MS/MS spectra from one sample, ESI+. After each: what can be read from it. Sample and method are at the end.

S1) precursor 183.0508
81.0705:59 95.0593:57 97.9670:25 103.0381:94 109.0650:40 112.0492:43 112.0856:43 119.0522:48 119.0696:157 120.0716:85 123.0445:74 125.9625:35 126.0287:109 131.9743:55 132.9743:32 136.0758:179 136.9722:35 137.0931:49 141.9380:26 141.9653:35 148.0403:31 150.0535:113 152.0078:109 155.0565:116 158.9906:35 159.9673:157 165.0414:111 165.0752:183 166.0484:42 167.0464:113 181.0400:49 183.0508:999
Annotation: Best ion formula, uncertain: C6H7N4O3+. A better scan would help confirm this. Elutes at 0.5 min.

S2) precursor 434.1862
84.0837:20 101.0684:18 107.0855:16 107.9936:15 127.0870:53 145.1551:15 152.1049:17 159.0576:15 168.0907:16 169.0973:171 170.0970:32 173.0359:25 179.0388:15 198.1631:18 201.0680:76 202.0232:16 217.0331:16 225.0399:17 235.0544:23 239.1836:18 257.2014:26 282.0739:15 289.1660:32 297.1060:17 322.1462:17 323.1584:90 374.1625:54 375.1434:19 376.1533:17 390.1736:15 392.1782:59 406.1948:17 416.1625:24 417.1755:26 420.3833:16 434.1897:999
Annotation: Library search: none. No confident formula. Small ions: 170.0970 C12H12N+, 127.0870 C6H11N2O+, 107.0855 C8H11+. Elutes at 0.6 min.

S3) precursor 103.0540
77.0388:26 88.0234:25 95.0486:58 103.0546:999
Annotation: The ion is C8H7+. A better scan would help confirm this. Elutes at 0.6 min.

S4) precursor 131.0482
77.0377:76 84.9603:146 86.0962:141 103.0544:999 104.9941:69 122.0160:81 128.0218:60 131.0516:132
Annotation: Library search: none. No confident formula. Small ions: 103.0544 C8H7+, 77.0377 C6H5+. Elutes at 0.7 min.

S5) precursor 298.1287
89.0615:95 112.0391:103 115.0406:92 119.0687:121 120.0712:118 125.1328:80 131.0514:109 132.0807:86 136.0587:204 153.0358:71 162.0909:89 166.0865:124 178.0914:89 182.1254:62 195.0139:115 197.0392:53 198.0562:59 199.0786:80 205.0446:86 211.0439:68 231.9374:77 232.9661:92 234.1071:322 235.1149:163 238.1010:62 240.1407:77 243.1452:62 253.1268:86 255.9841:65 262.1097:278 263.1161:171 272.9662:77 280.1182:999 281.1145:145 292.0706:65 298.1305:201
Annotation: The ion is C14H20NO6+. A better scan would help confirm this. Elutes at 0.7 min.

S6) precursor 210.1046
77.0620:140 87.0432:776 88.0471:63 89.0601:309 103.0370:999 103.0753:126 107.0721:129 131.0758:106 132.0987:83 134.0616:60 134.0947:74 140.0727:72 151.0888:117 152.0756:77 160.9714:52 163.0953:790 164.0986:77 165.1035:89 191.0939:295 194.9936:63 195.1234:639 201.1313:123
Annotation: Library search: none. No confident formula. Elutes at 0.8 min.

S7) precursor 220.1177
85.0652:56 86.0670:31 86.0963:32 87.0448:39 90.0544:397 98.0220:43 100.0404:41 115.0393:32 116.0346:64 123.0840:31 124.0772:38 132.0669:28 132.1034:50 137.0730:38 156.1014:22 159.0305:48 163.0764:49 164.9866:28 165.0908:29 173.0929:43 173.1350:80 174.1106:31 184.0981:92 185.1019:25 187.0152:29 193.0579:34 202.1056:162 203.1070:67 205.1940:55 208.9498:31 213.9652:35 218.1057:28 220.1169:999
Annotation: [M+H]+ of C9H17NO5; best candidate, uncertain: pantothenic acid, CC(C)(CO)C(O)C(=O)NCCC(=O)O. Elutes at 0.9 min.

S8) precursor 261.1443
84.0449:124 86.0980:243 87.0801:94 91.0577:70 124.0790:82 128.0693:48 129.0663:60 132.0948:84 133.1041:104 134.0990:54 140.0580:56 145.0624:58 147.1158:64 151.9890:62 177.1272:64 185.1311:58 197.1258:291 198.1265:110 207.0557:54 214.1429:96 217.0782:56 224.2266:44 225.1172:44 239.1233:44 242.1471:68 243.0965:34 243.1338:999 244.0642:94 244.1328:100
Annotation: [M+H]+ of C11H20N2O5; a weak lead is gamma-Glutamylleucine, CC(C)CC(NC(=O)CCC(N)C(=O)O)C(=O)O or something close to it. Class: Carboxylic acids and derivatives. Elutes at 0.9 min.
Ranked candidates for C11H20N2O5 [M+H]+: 0.43 gamma-Glutamylleucine, CC(C)CC(NC(=O)CCC(N)C(=O)O)C(=O)O; 0.57 something else
Peak assignments: 84.0449 C4H6NO+; 87.0801 C5H11O+; 129.0663 C5H9N2O2+; 243.1338 C11H19N2O4+

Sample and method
Sample origin: Homo sapiens
Mass spectrometer: maXis impact HD
Sample: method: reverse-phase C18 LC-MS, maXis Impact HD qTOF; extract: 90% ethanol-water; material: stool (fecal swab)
Study: American Gut Phase 1 - Metabolomics
